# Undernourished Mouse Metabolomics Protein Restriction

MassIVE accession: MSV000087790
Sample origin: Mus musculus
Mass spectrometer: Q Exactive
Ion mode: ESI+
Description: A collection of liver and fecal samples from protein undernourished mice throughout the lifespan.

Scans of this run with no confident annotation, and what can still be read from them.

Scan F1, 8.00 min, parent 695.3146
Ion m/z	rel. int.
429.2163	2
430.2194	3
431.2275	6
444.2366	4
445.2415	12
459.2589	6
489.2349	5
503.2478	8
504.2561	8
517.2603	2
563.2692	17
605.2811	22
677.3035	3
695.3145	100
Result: Losses from the precursor: H2O to 677.3035, C5H8O4 to 563.2692. Candidate ion formulas, none certain: C32H47N4O13+ 0.13. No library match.

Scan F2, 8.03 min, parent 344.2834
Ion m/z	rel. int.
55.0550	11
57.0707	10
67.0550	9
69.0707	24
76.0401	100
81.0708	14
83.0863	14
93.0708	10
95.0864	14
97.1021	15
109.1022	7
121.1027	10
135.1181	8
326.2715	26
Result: Losses from the precursor: H2O to 326.2715. Low-mass fragments fit 83.0863 C6H11+, 67.0550 C5H7+, 57.0707 C4H9+, 55.0550 C4H7+. No formula scored well. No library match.

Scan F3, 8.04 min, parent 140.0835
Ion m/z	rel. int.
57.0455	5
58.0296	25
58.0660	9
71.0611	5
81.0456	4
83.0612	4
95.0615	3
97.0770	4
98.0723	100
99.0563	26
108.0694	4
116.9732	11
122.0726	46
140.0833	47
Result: Losses from the precursor: H2O to 122.0726, C2H2O to 98.0723. Low-mass fragments fit 71.0611 C3H7N2+. No formula scored well. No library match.

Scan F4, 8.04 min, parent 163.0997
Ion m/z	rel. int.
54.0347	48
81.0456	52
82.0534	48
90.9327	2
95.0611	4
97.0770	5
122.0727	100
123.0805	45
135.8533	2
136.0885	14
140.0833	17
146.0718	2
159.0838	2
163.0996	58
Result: Losses from the precursor: HCN to 136.0885. Low-mass fragments fit 123.0805 C8H11O+. No formula scored well. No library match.

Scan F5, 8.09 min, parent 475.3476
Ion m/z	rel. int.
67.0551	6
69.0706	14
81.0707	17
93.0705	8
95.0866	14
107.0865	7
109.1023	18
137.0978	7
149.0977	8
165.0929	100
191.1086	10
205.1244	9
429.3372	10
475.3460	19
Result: Low-mass fragments fit 93.0705 C7H9+, 69.0706 C5H9+. No formula scored well. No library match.

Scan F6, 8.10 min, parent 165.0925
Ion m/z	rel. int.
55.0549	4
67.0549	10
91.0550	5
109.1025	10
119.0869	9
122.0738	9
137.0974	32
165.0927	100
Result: Losses from the precursor: CO to 137.0974, CH2O2 to 119.0869. Low-mass fragments fit 67.0549 C5H7+, 55.0549 C4H7+. No formula scored well. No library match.

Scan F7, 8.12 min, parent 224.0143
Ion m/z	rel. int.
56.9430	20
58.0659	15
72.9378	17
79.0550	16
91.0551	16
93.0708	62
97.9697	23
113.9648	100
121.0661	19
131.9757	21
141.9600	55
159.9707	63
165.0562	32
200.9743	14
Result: No formula scored well. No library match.

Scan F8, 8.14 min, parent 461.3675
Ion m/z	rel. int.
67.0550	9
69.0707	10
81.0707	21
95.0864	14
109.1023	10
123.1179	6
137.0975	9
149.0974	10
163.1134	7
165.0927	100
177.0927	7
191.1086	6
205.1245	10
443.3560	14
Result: Losses from the precursor: H2O to 443.3560. Low-mass fragments fit 67.0550 C5H7+. No formula scored well. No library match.

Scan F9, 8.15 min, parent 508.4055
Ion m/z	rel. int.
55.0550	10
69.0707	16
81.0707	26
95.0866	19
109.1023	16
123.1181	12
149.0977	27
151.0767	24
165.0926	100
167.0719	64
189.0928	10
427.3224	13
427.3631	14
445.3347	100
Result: No formula scored well. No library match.

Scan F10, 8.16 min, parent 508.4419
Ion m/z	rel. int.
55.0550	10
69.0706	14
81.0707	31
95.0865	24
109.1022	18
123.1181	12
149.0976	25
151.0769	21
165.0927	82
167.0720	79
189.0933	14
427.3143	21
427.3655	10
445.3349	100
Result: Low-mass fragments fit 69.0706 C5H9+. No formula scored well. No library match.

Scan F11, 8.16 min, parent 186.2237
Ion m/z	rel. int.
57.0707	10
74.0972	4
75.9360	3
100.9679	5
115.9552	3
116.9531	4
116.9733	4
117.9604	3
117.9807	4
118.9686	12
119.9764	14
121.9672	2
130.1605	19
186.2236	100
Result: Losses from the precursor: C4H8 to 130.1605. Low-mass fragments fit 74.0972 C4H12N+. No formula scored well. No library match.

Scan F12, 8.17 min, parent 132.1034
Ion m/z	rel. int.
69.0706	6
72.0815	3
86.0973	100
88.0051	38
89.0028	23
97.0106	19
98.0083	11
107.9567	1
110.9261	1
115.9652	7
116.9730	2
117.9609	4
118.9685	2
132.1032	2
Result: Losses from the precursor: CH2O2 to 86.0973. Low-mass fragments fit 69.0706 C5H9+. No formula scored well. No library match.

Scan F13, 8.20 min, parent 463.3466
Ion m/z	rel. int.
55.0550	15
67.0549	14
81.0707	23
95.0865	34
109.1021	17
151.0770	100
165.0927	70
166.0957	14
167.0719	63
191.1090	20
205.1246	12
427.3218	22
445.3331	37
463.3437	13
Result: Low-mass fragments fit 67.0549 C5H7+, 55.0550 C4H7+. No formula scored well. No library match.

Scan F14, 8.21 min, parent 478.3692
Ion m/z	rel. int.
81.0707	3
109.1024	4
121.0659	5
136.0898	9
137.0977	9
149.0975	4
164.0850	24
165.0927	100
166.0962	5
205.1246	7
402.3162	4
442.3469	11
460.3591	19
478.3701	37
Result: Losses from the precursor: H2O to 460.3591, 2 H2O to 442.3469. No formula scored well. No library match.

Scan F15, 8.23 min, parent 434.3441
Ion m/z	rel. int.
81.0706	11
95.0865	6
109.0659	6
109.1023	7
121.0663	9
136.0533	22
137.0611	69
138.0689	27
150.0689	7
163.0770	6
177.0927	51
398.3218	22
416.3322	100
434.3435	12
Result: Losses from the precursor: H2O to 416.3322, 2 H2O to 398.3218. Low-mass fragments fit 81.0706 C6H9+. No formula scored well. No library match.

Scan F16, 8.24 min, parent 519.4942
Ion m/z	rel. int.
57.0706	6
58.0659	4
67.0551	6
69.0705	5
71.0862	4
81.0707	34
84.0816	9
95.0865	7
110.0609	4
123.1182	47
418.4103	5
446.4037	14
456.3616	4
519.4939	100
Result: Low-mass fragments fit 84.0816 C5H10N+, 71.0862 C5H11+, 69.0705 C5H9+, 58.0659 C3H8N+, 57.0706 C4H9+. No formula scored well. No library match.

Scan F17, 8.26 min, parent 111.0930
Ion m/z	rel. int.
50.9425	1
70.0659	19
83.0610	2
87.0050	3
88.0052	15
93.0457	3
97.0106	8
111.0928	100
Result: Low-mass fragments fit 83.0610 C4H7N2+, 70.0659 C4H8N+. No formula scored well. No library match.

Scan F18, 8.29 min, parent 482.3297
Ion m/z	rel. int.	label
55.0551	6	C4H7+
57.0707	24	C4H9+
62.0609	30	C2H8NO+
67.0550	5	C5H7+
71.0861	15	C5H11+
81.0707	6	C6H9+
85.1020	8	C6H13+
95.0866	10
98.9850	8
109.1024	5
310.3135	7
341.3082	100	C24H39N+•
421.2770	10	C25H41O3S+ loss of C2H7NO
464.3156	6
Result: Ion formula probably C27H48NO4S+. This spectrum alone may not be enough to confirm it.
Structure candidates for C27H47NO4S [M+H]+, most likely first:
- CC(CCC(=O)NCCS(C)=O)C1CCC2C3C(O)CC4CC(O)CCC4(C)C3CCC12C 0.14
- CC(CCC(=O)NCCS(C)=O)C1CCC2C3CCC4CC(O)CCC4(C)C3CC(O)C12C 0.09
- CC(CCC(=O)NCCS(C)=O)C1CCC2C3CC(O)C4CC(O)CCC4(C)C3CCC12C (in silico) 0.03
- none of these 0.74

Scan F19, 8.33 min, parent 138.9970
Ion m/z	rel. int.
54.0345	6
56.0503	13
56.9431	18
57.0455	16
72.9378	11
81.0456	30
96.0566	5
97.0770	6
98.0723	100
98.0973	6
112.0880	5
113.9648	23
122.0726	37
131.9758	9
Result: No formula scored well. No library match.

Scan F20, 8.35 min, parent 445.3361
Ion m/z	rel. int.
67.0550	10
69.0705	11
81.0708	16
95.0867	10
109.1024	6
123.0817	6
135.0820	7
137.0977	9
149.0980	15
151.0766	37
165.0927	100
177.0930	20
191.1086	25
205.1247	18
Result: Low-mass fragments fit 69.0705 C5H9+, 67.0550 C5H7+. No formula scored well. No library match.

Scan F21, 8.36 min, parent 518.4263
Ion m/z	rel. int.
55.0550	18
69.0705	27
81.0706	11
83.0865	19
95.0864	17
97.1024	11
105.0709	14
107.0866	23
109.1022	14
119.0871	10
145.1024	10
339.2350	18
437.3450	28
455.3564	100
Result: Low-mass fragments fit 81.0706 C6H9+, 69.0705 C5H9+, 55.0550 C4H7+. No formula scored well. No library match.

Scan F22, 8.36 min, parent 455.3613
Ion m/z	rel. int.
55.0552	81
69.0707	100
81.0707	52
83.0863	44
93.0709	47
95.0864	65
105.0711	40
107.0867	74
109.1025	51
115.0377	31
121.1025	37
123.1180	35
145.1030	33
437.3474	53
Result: Low-mass fragments fit 69.0707 C5H9+. No formula scored well. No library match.

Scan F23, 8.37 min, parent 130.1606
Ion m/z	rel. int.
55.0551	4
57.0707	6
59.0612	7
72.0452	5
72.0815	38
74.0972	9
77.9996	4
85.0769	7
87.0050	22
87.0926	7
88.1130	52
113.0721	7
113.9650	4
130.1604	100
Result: Losses from the precursor: C3H6 to 88.1130, C4H8 to 74.0972. Low-mass fragments fit 74.0972 C4H12N+, 72.0815 C4H10N+. No formula scored well. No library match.

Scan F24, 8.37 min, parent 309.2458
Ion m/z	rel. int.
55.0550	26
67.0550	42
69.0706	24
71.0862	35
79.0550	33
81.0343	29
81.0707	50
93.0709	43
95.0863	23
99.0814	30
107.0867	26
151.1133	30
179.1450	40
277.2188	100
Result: Losses from the precursor: CH4O to 277.2188. Low-mass fragments fit 79.0550 C6H7+, 71.0862 C5H11+, 69.0706 C5H9+, 67.0550 C5H7+. No formula scored well. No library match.

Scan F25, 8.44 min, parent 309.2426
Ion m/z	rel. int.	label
55.0545	17	C4H7+
67.0543	23	C5H7+
69.0699	35	C5H9+
79.0541	19	C6H7+
81.0336	46	C5H5O+
81.0699	32	C6H9+
93.0699	24	C7H9+
95.0491	31	C6H7O+
105.0703	15	C8H9+
107.0855	19	C8H11+
125.0962	15	C8H13O+
151.1119	24	C10H15O+
203.1275	13
277.2159	100	C18H29O2+ loss of CH4O
Result: Tentatively the lipid FA 18:3;O methyl ester (C19H32O3, [M+H]+).

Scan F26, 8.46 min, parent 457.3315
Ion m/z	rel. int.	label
69.0700	13	C5H9+
81.0698	30	C6H9+
93.0700	13	C7H9+
95.0856	22	C7H11+
107.0854	13	C8H11+
109.1013	18	C8H13+
121.1010	13	C9H13+
137.0960	14	C9H13O+
149.0958	12	C10H13O+
163.1109	11	C11H15O+
165.0909	100	C10H13O2+
203.1070	19	C13H15O2+
205.1223	20	C13H17O2+
439.3562	12
Result: [M+H]+ of C29H44O4; a weak lead is CC(=CCCC(C)=CCCC1(C)CCc2c(C)c(O)c(C)c(C)c2O1)CCC=C(CO)CO or something close to it. Class: Prenol lipids.
Structure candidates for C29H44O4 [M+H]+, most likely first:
- CC(=CCCC(C)=CCCC1(C)CCc2c(C)c(O)c(C)c(C)c2O1)CCC=C(CO)CO 0.15
- CC(=CCCC1(C)CCc2c(C)c(O)c(C)c(C)c2O1)CCC=C(C)CCCC(C)C(=O)O (in silico) 0.05
- none of these 0.80

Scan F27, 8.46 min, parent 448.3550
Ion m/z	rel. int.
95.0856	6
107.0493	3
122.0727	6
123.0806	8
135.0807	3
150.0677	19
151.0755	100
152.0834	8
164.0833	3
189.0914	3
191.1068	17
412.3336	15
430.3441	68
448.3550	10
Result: Losses from the precursor: H2O to 430.3441, 2 H2O to 412.3336. Candidate ion formulas, none certain: C26H46N3O3+ 0.62. If right, neutral C26H45N3O3, [M+H]+. Under C26H46N3O3+: fragments: 430.3441 C26H44N3O2+, 412.3336 C26H42N3O+, 191.1068 C12H15O2+, 151.0755 C9H11O2+, 123.0806 C8H11O+, 95.0856 C7H11+. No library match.

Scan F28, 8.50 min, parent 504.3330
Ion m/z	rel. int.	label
55.0545	10	C4H7+
69.0701	12	C5H9+
79.0542	12	C6H7+
81.0700	38	C6H9+
93.0700	13	C7H9+
95.0856	31	C7H11+
97.1014	8	C7H13+
107.0858	19	C8H11+
109.1012	24	C8H13+
121.1010	13	C9H13+
123.1169	20	C9H15+
169.0862	9	C9H13O3+
197.0811	100	C10H13O4+
237.1115	9	C13H17O4+
Result: C29H46NO6+; most likely C29H42O6 as [M+NH4]+. No structure assigned.

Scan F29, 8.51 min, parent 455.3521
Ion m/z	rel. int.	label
55.0546	7	C4H7+
69.0700	12	C5H9+
81.0699	8	C6H9+
91.0542	7	C7H7+
93.0700	11	C7H9+
95.0855	13	C7H11+
107.0856	14	C8H11+
109.1015	10	C8H13+
119.0857	7	C9H11+
175.0756	7	C11H11O2+
197.0809	20
289.1801	8	C18H25O3+
315.2321	12	C21H31O2+
455.3523	100	C30H47O3+ (precursor)
Result: The ion is C30H47O3+.
